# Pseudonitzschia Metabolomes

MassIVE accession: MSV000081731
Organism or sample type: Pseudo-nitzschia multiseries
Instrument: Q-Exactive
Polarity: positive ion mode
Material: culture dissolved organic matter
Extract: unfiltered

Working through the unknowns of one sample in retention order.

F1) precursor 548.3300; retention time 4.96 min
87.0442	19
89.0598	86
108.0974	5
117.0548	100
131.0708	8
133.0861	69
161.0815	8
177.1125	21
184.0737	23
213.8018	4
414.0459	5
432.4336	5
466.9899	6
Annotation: [M+NH4]+ of C23H46O13, probably COC(=O)COCCOCCOCCOCCOCCOCCOCCOCCOCCOCCO. Class: Carboxylic acids and derivatives. (p = 0.72).
Assigned peaks: m/z 87.0442 C4H7O2+; m/z 89.0598 C4H9O2+; m/z 117.0548 C5H9O3+; m/z 131.0708 C6H11O3+; m/z 133.0861 C6H13O3+; m/z 161.0815 C7H13O4+; m/z 177.1125 C8H17O4+; m/z 184.0737 C9H12O4+•
Possible structures for C23H46O13 [M+NH4]+ (probability): 72% COC(=O)COCCOCCOCCOCCOCCOCCOCCOCCOCCOCCO; 4% O=C(O)CCOCCOCCOCCOCCOCCOCCOCCOCCOCCOCCO; 24% not listed

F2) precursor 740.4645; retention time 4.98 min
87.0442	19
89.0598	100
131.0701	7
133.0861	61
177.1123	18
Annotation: [M+NH4]+ of C32H66O17, probably HO-PEG16-OH, OCCOCCOCCOCCOCCOCCOCCOCCOCCOCCOCCOCCOCCOCCOCCOCCO. Class: Organooxygen compounds. (p = 0.84).
Assigned peaks: m/z 87.0442 C4H7O2+; m/z 89.0598 C4H9O2+; m/z 131.0701 C6H11O3+; m/z 133.0861 C6H13O3+; m/z 177.1123 C8H17O4+
Possible structures for C32H66O17 [M+NH4]+ (probability): 84% HO-PEG16-OH, OCCOCCOCCOCCOCCOCCOCCOCCOCCOCCOCCOCCOCCOCCOCCOCCO; 16% not listed

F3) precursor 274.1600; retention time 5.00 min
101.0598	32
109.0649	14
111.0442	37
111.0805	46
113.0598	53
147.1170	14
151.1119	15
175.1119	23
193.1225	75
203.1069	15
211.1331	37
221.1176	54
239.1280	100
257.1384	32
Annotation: Small ions: 151.1119 C10H15O+, 113.0598 C6H9O2+, 111.0805 C7H11O+, 111.0442 C6H7O2+, 109.0649 C7H9O+, 101.0598 C5H9O2+. Formula: undetermined. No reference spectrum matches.

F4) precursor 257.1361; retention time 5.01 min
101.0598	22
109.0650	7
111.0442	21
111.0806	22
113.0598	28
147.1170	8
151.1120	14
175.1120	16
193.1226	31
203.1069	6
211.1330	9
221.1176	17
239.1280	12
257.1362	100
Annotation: Small ions: 147.1170 C11H15+, 101.0598 C5H9O2+. Formula: undetermined. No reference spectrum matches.

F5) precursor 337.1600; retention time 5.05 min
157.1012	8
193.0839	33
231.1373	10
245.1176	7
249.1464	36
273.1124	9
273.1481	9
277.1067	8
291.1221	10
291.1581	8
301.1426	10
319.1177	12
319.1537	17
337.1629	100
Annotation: Tentative composition C16H26NaO6+. (p = 0.74).
Assigned peaks: m/z 157.1012 C12H13+ (C4H13NaO6 lost); m/z 193.0839 C9H14NaO3+ (C7H12O3 lost); m/z 245.1176 C15H17O3+ (CH9NaO3 lost); m/z 249.1464 C13H22NaO3+ (C3H4O3 lost); m/z 291.1581 C15H24NaO4+ (CH2O2 lost); m/z 337.1629 C16H26NaO6+ precursor

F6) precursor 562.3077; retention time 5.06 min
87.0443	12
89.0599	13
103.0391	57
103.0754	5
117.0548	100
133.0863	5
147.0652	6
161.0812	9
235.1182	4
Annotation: Tentatively COC(=O)COCCOCCOCCOCCOCCOCCOCCOCCOCCOCC(=O)O (C23H44O14, [M+NH4]+). Class: Carboxylic acids and derivatives. (p = 0.63).
Assigned peaks: m/z 87.0443 C4H7O2+; m/z 89.0599 C4H9O2+; m/z 103.0391 C4H7O3+; m/z 103.0754 C5H11O2+; m/z 117.0548 C5H9O3+; m/z 133.0863 C6H13O3+; m/z 147.0652 C6H11O4+; m/z 161.0812 C7H13O4+; m/z 235.1182 C10H19O6+
Possible structures for C23H44O14 [M+NH4]+ (probability): 63% COC(=O)COCCOCCOCCOCCOCCOCCOCCOCCOCCOCC(=O)O; 37% not listed

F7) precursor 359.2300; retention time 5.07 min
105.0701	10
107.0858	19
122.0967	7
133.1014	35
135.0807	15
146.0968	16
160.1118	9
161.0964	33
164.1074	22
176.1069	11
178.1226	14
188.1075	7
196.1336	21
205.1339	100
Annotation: Small ions: 164.1074 C10H14NO+, 160.1118 C11H14N+, 146.0968 C10H12N+, 135.0807 C9H11O+, 133.1014 C10H13+, 122.0967 C8H12N+, 107.0858 C8H11+, 105.0701 C8H9+. Formula candidates: C16H31N4O5+ (score 0.29, explains 87%). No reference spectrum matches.

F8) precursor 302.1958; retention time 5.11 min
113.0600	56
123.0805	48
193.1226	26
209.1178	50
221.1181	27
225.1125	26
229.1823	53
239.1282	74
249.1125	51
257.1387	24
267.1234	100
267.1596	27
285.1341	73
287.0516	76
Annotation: C15H28NO5+; most likely C15H24O5 as [M+NH4]+. No structure assigned. (p = 0.75).
Assigned peaks: m/z 113.0600 C6H9O2+ (C9H19NO3 lost); m/z 123.0805 C8H11O+ (C7H17NO4 lost); m/z 193.1226 C12H17O2+ (C3H11NO3 lost); m/z 209.1178 C12H17O3+ (C3H11NO2 lost); m/z 221.1181 C13H17O3+ (C2H11NO2 lost); m/z 225.1125 C12H17O4+ (C3H11NO lost); m/z 239.1282 C13H19O4+ (C2H9NO lost); m/z 257.1387 C13H21O5+ (C2H7N lost); m/z 267.1596 C15H23O4+ (H2O + NH3 lost)

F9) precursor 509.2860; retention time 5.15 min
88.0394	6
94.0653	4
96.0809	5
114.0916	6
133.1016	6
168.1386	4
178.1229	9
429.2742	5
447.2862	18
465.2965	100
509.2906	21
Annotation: Tentative composition C26H41N2O8+. (p = 0.53).
Assigned peaks: m/z 88.0394 C3H6NO2+; m/z 94.0653 C6H8N+; m/z 96.0809 C6H10N+; m/z 114.0916 C6H12NO+; m/z 133.1016 C10H13+; m/z 168.1386 C10H18NO+; m/z 178.1229 C11H16NO+; m/z 429.2742 C25H37N2O4+ (CH4O4 lost); m/z 447.2862 C25H39N2O5+ (CH2O3 lost); m/z 465.2965 C25H41N2O6+ (CO2 lost); m/z 509.2906 C26H41N2O8+ precursor

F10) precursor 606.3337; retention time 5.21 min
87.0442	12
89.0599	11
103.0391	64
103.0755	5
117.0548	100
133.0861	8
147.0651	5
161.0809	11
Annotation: [M+NH4]+ of C25H48O15, probably COC(=O)COCCOCCOCCOCCOCCOCCOCCOCCOCCOCCOCC(=O)O. Class: Carboxylic acids and derivatives. (p = 0.71).
Assigned peaks: m/z 87.0442 C4H7O2+; m/z 89.0599 C4H9O2+; m/z 103.0391 C4H7O3+; m/z 103.0755 C5H11O2+; m/z 117.0548 C5H9O3+; m/z 133.0861 C6H13O3+; m/z 147.0651 C6H11O4+; m/z 161.0809 C7H13O4+
Possible structures for C25H48O15 [M+NH4]+ (probability): 71% COC(=O)COCCOCCOCCOCCOCCOCCOCCOCCOCCOCCOCC(=O)O; 29% not listed

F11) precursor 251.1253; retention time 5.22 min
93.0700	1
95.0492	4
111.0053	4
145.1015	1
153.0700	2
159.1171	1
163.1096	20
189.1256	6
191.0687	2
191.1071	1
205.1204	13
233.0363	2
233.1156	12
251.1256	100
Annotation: C12H20NaO4+; most likely C12H20O4 as [M+Na]+. No structure assigned. (p = 0.80).
Assigned peaks: m/z 93.0700 C7H9+ (C5H11NaO4 lost); m/z 95.0492 C6H7O+ (C6H13NaO3 lost); m/z 111.0053 C3H4NaO3+ (C9H16O lost); m/z 145.1015 C11H13+ (CH7NaO4 lost); m/z 159.1171 C12H15+ (H5NaO4 lost); m/z 163.1096 C9H16NaO+ (C3H4O3 lost); m/z 189.1256 C11H18NaO+ (CH2O3 lost); m/z 191.0687 C9H12NaO3+ (C3H8O lost); m/z 191.1071 C12H15O2+ (H5NaO2 lost); m/z 205.1204 C11H18NaO2+ (CH2O2 lost); m/z 233.1156 C12H18NaO3+ (H2O lost); m/z 251.1256 C12H20NaO4+ precursor

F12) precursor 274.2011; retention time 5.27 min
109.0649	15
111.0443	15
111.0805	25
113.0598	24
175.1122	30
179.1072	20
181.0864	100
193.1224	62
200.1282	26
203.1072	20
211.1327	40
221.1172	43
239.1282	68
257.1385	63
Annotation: Ion formula C14H28NO4+; adduct and structure open.

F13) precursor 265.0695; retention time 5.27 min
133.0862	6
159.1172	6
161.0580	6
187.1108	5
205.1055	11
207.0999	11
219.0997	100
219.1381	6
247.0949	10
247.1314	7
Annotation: Ion formula C12H10N4NaO2+; adduct and structure open. This ion alone may not settle the call.

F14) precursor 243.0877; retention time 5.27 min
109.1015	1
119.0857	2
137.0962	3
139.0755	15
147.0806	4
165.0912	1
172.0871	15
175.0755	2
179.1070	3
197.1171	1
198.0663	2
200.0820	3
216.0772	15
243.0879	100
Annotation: [M+H]+ of C12H10N4O2; probably lumichrome, Cc1cc2nc3[nH]c(=O)[nH]c(=O)c3nc2cc1C or a near isomer. Class: Pteridines and derivatives. (p = 0.84).
Assigned peaks: m/z 119.0857 C9H11+ (C3N4O2 lost); m/z 147.0806 C10H11O+ (C2N4O lost); m/z 172.0871 C10H10N3+ (C2HNO2 lost); m/z 198.0663 C11H8N3O+ (CH3NO lost); m/z 200.0820 C11H10N3O+ (HNCO lost); m/z 216.0772 C11H10N3O2+ (HCN lost); m/z 243.0879 C12H11N4O2+ precursor
Possible structures for C12H10N4O2 [M+H]+ (probability): 36% lumichrome, Cc1cc2nc3[nH]c(=O)[nH]c(=O)c3nc2cc1C; 5% 8,9-dimethyl-1H-pyrimido[5,4-c]cinnoline-2,4-dione, Cc1cc2nnc3c(=O)[nH]c(=O)[nH]c3c2cc1C; 4% 1,8-dimethylbenzo[g]pteridine-2,4-dione, Cc1ccc2nc3c(=O)[nH]c(=O)n(C)c3nc2c1; 4% 6,9-dimethyl-1H-benzo[g]pteridine-2,4-dione, Cc1ccc(C)c2nc3c(=O)[nH]c(=O)[nH]c3nc12; 51% not listed

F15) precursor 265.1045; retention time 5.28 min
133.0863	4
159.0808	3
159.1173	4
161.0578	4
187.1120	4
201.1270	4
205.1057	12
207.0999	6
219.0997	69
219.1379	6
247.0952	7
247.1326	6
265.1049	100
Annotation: C12H18NaO5+; most likely C12H18O5 as [M+Na]+. No structure assigned. (p = 0.78).
Assigned peaks: m/z 133.0863 C6H13O3+ (C6H5NaO2 lost); m/z 159.0808 C11H11O+ (CH7NaO4 lost); m/z 161.0578 C8H10NaO2+ (C4H8O3 lost); m/z 207.0999 C10H16NaO3+ (C2H2O2 lost); m/z 219.0997 C11H16NaO3+ (CH2O2 lost); m/z 247.0952 C12H16NaO4+ (H2O lost); m/z 265.1049 C12H18NaO5+ precursor

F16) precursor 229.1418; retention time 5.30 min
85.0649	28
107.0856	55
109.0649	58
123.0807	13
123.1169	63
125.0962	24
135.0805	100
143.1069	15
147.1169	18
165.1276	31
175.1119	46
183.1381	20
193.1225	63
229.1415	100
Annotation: Tentative composition C10H22NaO4+. This ion alone may not settle the call. (p = 0.59).
Assigned peaks: m/z 85.0649 C5H9O+ (C5H13NaO3 lost); m/z 107.0856 C8H11+ (C2H11NaO4 lost); m/z 109.0649 C7H9O+ (C3H13NaO3 lost); m/z 123.0807 C8H11O+ (C2H11NaO3 lost); m/z 123.1169 C9H15+ (CH7NaO4 lost); m/z 125.0962 C8H13O+ (C2H9NaO3 lost); m/z 143.1069 C8H15O2+ (C2H7NaO2 lost); m/z 229.1415 C10H22NaO4+ precursor

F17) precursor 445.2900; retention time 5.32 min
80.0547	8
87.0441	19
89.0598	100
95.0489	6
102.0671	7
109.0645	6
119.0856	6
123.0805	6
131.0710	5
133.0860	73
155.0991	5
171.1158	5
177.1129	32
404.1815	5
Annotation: Small ions: 133.0860 C6H13O3+, 131.0710 C6H11O3+, 123.0805 C8H11O+, 119.0856 C9H11+, 89.0598 C4H9O2+, 87.0441 C4H7O2+. Commonly read as 133.0860 (polyethylene glycol unit), 89.0598 (polyethylene glycol unit), though other structures fit. Formula candidates: C22H41N2O7+ (score 0.13, explains 78%). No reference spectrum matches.

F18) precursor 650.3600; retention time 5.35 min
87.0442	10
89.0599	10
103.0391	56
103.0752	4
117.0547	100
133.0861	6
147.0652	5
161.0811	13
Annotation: [M+NH4]+ of C27H52O16, probably COC(=O)COCCOCCOCCOCCOCCOCCOCCOCCOCCOCCOCCOCC(=O)O. Class: Carboxylic acids and derivatives. (p = 0.71).
Assigned peaks: m/z 87.0442 C4H7O2+; m/z 89.0599 C4H9O2+; m/z 103.0391 C4H7O3+; m/z 103.0752 C5H11O2+; m/z 117.0547 C5H9O3+; m/z 133.0861 C6H13O3+; m/z 147.0652 C6H11O4+; m/z 161.0811 C7H13O4+
Possible structures for C27H52O16 [M+NH4]+ (probability): 71% COC(=O)COCCOCCOCCOCCOCCOCCOCCOCCOCCOCCOCCOCC(=O)O; 29% not listed

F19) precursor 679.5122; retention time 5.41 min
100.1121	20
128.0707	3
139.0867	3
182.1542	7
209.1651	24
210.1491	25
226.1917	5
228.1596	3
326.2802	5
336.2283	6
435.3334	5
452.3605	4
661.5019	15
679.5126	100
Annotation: Tentatively O=C1CCCCC(=O)NCCCCCCNC(=O)CCCCC(=O)NCCCCCCNC(=O)CCCCC(=O)NCCCCCCN1 or a related isomer (C36H66N6O6, [M+H]+). Class: Lactams. (p = 0.51).
Assigned peaks: m/z 100.1121 C6H14N+; m/z 128.0707 C6H10NO2+; m/z 139.0867 C7H11N2O+; m/z 182.1542 C11H20NO+; m/z 209.1651 C12H21N2O+; m/z 210.1491 C12H20NO2+; m/z 226.1917 C12H24N3O+; m/z 228.1596 C12H22NO3+; m/z 326.2802 C18H36N3O2+; m/z 336.2283 C18H30N3O3+; m/z 435.3334 C24H43N4O3+; m/z 452.3605 C24H46N5O3+; m/z 661.5019 C36H65N6O5+ (H2O lost); m/z 679.5126 C36H67N6O6+ precursor
Possible structures for C36H66N6O6 [M+H]+ (probability): 35% O=C1CCCCC(=O)NCCCCCCNC(=O)CCCCC(=O)NCCCCCCNC(=O)CCCCC(=O)NCCCCCCN1; 65% not listed

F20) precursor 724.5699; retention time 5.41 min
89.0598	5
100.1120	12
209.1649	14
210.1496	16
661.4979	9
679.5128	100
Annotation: Neutral losses: C2H7N to 679.5128. Small ions: 100.1120 C6H14N+. Formula: undetermined. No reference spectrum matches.

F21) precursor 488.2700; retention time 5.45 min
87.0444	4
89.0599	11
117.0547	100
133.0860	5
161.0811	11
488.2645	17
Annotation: C20H42NO12+; most likely C20H38O12 as [M+NH4]+. No structure assigned. Class: Carboxylic acids and derivatives. (p = 0.97).
Assigned peaks: m/z 87.0444 C4H7O2+; m/z 89.0599 C4H9O2+; m/z 117.0547 C5H9O3+; m/z 133.0860 C6H13O3+; m/z 161.0811 C7H13O4+
Possible structures for C20H38O12 [M+NH4]+ (probability): 30% O=C(O)CCOCCOCCOCCOCCOCCOCCOCCOCCC(=O)O; 30% COC(=O)COCCOCCOCCOCCOCCOCCOCCOCC(=O)OC; 40% not listed

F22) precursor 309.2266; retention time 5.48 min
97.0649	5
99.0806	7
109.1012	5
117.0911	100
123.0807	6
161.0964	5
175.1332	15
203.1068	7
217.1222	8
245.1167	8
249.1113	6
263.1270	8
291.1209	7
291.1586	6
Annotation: C15H33O6+; most likely C15H32O6 as [M+H]+. No structure assigned. A better scan would help confirm this. (p = 0.75).
Assigned peaks: m/z 97.0649 C6H9O+; m/z 99.0806 C6H11O+; m/z 109.1012 C8H13+; m/z 117.0911 C6H13O2+ (C9H20O4 lost); m/z 123.0807 C8H11O+ (C7H22O5 lost); m/z 161.0964 C11H13O+ (C4H20O5 lost); m/z 175.1332 C9H19O3+ (C6H14O3 lost)
Possible structures for C15H32O6 [M+H]+ (probability): 7% PPG (5), CC(O)COC(C)COC(C)COC(C)COC(C)CO; 4% OCCCOCCCOCCCOCCCOCCCO; 89% not listed

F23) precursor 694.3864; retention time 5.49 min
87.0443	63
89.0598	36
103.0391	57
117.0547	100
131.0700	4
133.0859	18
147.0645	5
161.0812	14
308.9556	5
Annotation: Tentatively COC(=O)COCCOCCOCCOCCOCCOCCOCCOCCOCCOCCOCCOCCOCC(=O)O (C29H56O17, [M+NH4]+). Class: Carboxylic acids and derivatives. (p = 0.61).
Assigned peaks: m/z 87.0443 C4H7O2+; m/z 89.0598 C4H9O2+; m/z 103.0391 C4H7O3+; m/z 117.0547 C5H9O3+; m/z 131.0700 C6H11O3+; m/z 133.0859 C6H13O3+; m/z 147.0645 C6H11O4+; m/z 161.0812 C7H13O4+
Possible structures for C29H56O17 [M+NH4]+ (probability): 61% COC(=O)COCCOCCOCCOCCOCCOCCOCCOCCOCCOCCOCCOCCOCC(=O)O; 39% not listed

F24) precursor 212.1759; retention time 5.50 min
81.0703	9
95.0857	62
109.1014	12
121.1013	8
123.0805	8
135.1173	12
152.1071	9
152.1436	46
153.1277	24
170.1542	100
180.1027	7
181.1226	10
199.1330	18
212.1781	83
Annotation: Small ions: 170.1542 C10H20NO+, 153.1277 C10H17O+, 152.1436 C10H18N+, 152.1071 C9H14NO+, 135.1173 C10H15+, 123.0805 C8H11O+, 121.1013 C9H13+, 109.1014 C8H13+, 95.0857 C7H11+, 81.0703 C6H9+. Formula candidates: C11H22N3O+ (score 0.45, explains 78%). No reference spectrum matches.

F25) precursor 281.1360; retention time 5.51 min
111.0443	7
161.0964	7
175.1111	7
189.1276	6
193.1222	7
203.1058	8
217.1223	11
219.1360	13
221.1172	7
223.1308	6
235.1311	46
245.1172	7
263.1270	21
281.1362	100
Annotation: Tentative composition C13H22NaO5+. The call may need more than this one scan. (p = 0.65).
Assigned peaks: m/z 111.0443 C6H7O2+ (C7H15NaO3 lost); m/z 161.0964 C11H13O+ (C2H9NaO4 lost); m/z 175.1111 C12H15O+ (CH7NaO4 lost); m/z 189.1276 C13H17O+ (H5NaO4 lost); m/z 193.1222 C12H17O2+ (CH5NaO3 lost); m/z 219.1360 C12H20NaO2+ (CH2O3 lost); m/z 221.1172 C13H17O3+ (H5NaO2 lost); m/z 223.1308 C11H20NaO3+ (C2H2O2 lost); m/z 235.1311 C12H20NaO3+ (CH2O2 lost); m/z 281.1362 C13H22NaO5+ precursor

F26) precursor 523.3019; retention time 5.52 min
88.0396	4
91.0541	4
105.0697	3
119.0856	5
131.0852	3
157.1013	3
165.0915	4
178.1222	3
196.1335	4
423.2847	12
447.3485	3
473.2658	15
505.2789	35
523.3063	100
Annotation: Small ions: 157.1013 C12H13+, 131.0852 C10H11+, 119.0856 C9H11+, 105.0697 C8H9+, 91.0541 C7H7+, 88.0396 C3H6NO2+. Formula: undetermined. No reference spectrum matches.

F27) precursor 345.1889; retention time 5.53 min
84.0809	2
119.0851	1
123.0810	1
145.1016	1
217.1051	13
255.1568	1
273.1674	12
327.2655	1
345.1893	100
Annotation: Small ions: 145.1016 C11H13+, 123.0810 C8H11O+, 84.0809 C5H10N+. Commonly read as 84.0809 (lysine or pipecolate immonium), though other structures fit. Formula: undetermined. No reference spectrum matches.

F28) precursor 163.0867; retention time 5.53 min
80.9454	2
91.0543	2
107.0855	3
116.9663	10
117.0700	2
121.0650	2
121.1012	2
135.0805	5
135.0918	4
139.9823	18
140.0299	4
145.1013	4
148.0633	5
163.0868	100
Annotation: Tentative composition C9H11N2O+.

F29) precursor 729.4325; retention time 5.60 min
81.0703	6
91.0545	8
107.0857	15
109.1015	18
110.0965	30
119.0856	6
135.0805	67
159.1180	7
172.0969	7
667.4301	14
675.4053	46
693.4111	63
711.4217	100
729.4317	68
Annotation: C40H61N2O10+; most likely C40H60N2O10 as [M+H]+. No structure assigned. (p = 0.75).
Assigned peaks: m/z 81.0703 C6H9+; m/z 91.0545 C7H7+; m/z 107.0857 C8H11+; m/z 109.1015 C8H13+; m/z 110.0965 C7H12N+; m/z 119.0856 C9H11+; m/z 135.0805 C9H11O+; m/z 159.1180 C12H15+; m/z 172.0969 C8H14NO3+; m/z 693.4111 C40H57N2O8+ (2 H2O lost); m/z 711.4217 C40H59N2O9+ (H2O lost); m/z 729.4317 C40H61N2O10+ precursor
